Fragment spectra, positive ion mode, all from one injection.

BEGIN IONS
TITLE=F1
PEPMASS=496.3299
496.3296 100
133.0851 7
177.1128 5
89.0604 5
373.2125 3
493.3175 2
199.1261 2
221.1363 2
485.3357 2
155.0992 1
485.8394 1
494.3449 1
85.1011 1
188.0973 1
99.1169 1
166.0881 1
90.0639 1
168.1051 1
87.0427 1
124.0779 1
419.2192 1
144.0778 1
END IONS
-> Low-mass fragments fit 99.1169 C7H15+, 85.1011 C6H13+. No confident formula. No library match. RT = 7.5 min

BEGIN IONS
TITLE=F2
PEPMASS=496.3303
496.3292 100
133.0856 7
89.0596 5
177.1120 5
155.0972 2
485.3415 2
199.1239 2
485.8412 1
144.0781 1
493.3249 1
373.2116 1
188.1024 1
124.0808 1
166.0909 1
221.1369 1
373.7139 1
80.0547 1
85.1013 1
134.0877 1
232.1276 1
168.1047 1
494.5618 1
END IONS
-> Low-mass fragments fit 133.0856 C6H13O3+, 89.0596 C4H9O2+, 85.1013 C6H13+. No confident formula. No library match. RT = 7.5 min

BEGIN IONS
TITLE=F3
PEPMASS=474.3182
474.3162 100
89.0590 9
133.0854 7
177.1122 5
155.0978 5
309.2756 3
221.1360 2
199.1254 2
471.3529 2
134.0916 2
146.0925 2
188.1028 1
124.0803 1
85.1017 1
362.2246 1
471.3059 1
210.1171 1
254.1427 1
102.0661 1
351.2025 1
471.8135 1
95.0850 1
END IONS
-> Low-mass fragments fit 102.0661 C3H8N3O+, 89.0590 C4H9O2+, 85.1017 C6H13+. No confident formula. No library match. RT = 7.5 min

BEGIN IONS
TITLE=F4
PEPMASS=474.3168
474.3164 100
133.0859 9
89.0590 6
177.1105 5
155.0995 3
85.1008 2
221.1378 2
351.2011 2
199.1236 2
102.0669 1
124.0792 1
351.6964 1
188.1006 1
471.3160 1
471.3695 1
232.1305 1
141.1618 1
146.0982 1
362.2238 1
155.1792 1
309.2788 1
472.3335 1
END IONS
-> Low-mass fragments fit 133.0859 C6H13O3+, 89.0590 C4H9O2+, 85.1008 C6H13+. No confident formula. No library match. RT = 7.6 min

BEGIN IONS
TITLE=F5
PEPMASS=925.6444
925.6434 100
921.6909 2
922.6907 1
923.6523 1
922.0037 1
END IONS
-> Best ion formula, uncertain: C46H94NaO16+. Another ion of the same compound would help confirm this. RT = 7.6 min

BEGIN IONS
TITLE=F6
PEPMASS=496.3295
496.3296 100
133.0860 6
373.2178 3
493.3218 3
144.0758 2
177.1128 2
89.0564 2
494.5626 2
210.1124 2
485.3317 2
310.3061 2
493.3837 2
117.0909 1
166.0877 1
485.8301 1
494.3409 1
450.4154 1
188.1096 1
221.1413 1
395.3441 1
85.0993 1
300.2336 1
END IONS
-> Low-mass fragments fit 144.0758 C5H10N3O2+, 133.0860 C6H13O3+, 117.0909 C6H13O2+. No confident formula. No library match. RT = 7.6 min

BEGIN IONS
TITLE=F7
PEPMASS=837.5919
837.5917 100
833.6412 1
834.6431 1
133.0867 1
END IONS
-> Best ion formula, uncertain: C42H86NaO14+. Another ion of the same compound would help confirm this. RT = 7.6 min

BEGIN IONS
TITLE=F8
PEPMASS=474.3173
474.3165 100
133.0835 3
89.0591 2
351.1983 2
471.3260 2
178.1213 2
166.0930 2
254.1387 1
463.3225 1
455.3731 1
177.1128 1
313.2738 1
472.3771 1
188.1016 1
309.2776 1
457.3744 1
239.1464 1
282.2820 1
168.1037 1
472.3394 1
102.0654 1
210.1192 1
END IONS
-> Low-mass fragments fit 102.0654 C3H8N3O+, 89.0591 C4H9O2+. No confident formula. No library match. RT = 7.6 min

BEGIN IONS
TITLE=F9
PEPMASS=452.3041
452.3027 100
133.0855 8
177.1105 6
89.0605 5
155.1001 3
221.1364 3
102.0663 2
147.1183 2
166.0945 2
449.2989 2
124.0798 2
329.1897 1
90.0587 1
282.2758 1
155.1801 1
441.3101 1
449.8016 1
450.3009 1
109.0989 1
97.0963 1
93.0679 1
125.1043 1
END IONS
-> Low-mass fragments fit 133.0855 C6H13O3+. No confident formula. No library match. RT = 7.6 min

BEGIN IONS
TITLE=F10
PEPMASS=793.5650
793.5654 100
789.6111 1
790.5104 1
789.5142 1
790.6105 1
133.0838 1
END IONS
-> Best ion formula, uncertain: C40H82NaO13+. Another ion of the same compound would help confirm this. RT = 7.6 min

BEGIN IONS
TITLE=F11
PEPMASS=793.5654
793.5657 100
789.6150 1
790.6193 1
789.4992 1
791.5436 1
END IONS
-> Best ion formula, uncertain: C40H82NaO13+. Another ion of the same compound would help confirm this. RT = 7.6 min

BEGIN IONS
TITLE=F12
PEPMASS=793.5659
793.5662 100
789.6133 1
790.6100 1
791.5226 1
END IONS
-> Best ion formula, uncertain: C40H82NaO13+. Another ion of the same compound would help confirm this. RT = 7.6 min

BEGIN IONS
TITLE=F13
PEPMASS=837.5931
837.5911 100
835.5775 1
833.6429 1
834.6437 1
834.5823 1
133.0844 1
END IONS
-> Best ion formula, uncertain: C42H86NaO14+. Another ion of the same compound would help confirm this. RT = 7.6 min

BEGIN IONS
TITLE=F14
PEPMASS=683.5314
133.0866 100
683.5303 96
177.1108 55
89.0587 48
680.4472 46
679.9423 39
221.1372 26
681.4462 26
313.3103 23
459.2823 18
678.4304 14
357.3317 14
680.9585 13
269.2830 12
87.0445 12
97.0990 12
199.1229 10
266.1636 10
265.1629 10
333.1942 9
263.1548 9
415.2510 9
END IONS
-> Best ion formula, uncertain: C36H75O11+. This scan alone may not settle the call. RT = 7.7 min

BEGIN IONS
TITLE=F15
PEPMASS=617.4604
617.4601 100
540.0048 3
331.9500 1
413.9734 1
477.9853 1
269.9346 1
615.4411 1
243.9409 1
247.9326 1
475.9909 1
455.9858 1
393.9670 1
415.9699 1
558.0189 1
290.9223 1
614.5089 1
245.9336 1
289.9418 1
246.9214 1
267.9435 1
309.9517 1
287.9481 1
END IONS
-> Best ion formula, uncertain: C32H66NaO9+. Another ion of the same compound would help confirm this. RT = 7.7 min
